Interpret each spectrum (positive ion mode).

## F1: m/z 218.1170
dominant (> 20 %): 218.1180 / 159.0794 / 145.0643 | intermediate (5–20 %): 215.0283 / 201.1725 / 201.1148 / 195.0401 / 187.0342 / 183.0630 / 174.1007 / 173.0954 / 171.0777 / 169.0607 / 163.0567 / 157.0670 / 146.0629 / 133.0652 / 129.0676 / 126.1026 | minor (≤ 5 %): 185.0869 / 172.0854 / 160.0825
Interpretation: Ion formula C13H16NO2+; adduct and structure open. RT = 4.6 min

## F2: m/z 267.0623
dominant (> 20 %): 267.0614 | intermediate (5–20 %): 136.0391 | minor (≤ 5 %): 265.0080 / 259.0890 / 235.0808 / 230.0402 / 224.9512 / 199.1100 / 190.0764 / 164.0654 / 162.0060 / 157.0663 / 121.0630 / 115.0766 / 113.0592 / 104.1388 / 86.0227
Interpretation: Tentative composition C14H12NaO4+. Another ion of the same compound would help confirm this. RT = 4.6 min

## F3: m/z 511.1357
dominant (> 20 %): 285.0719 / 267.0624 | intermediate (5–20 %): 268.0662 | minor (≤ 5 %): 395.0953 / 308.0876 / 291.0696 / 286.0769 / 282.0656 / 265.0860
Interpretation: Tentative composition C28H24NaO8+. Estimated probability 0.67. RT = 4.6 min.
Annotated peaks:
- 285.0719 C14H14NaO5+
- 267.0624 C14H12NaO4+

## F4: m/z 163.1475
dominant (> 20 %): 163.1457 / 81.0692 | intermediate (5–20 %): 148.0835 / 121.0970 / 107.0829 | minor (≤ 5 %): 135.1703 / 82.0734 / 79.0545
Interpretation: By mass alone: 81.0692 C6H9+. RT = 4.6 min

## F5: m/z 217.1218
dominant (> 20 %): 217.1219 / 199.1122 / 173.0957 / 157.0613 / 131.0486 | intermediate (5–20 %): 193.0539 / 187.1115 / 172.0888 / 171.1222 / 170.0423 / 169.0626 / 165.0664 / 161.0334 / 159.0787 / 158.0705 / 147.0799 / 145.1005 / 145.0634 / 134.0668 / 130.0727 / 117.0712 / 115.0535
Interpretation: Ion formula C14H17O2+; adduct and structure open. RT = 4.6 min

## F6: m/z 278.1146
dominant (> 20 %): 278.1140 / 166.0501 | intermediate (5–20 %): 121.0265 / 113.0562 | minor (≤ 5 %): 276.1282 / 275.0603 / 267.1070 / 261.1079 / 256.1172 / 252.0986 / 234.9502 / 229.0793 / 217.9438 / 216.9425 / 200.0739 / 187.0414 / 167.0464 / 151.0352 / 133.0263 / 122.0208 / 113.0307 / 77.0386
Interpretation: Ion formula C16H17NNaO2+; adduct and structure open. Another ion of the same compound would help confirm this. RT = 4.7 min

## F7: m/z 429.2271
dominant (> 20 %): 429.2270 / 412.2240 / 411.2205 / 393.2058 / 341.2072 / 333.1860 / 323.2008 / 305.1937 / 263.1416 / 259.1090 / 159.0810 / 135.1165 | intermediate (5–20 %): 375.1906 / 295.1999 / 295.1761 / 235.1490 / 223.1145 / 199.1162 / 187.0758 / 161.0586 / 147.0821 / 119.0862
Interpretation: Tentative composition C25H33O6+. This scan alone may not settle the call. RT = 4.7 min

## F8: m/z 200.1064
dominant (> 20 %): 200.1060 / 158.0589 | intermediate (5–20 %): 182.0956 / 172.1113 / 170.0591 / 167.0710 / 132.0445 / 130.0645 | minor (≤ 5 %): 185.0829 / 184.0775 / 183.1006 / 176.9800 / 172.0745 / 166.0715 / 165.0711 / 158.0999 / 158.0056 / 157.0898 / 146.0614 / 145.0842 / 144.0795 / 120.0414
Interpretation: Likely formula C13H13NO ([M+H]+, ion C13H14NO+). Estimated probability 0.71. RT = 4.8 min.
Annotated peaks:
- 200.1060 C13H14NO+ (precursor)
- 182.0956 C13H12N+
- 172.1113 C12H14N+
- 172.0745 C11H10NO+
- 170.0591 C11H8NO+
- 158.0589 C10H8NO+
- 144.0795 C10H10N+
- 132.0445 C8H6NO+
- 130.0645 C9H8N+
Ranked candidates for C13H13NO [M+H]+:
- 3-(3'-Methyl-2'-butenylidene)-2-indolinone, CC(C)=CC=C1C(=O)Nc2ccccc21: 18%
- 2-(3-methylbut-2-enylidene)-1H-indol-3-one, CC(C)=CC=C1Nc2ccccc2C1=O: 14%
- 7,7-dimethyl-1H-pyrano[2,3-g]indole, CC1(C)C=Cc2c(ccc3cc[nH]c23)O1: 6%
- none of these: 62%

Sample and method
Source: Citrus sinensis
Instrument: maXis 4G
Preparation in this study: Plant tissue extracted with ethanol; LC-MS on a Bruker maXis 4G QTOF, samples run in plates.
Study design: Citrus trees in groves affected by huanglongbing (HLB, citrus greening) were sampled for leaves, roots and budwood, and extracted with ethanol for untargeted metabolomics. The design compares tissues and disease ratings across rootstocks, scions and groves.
Health: Survivor
Strain: Ruby Red
Genotype: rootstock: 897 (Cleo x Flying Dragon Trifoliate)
Hlb disease rating: 2.5
Material: Roots
Data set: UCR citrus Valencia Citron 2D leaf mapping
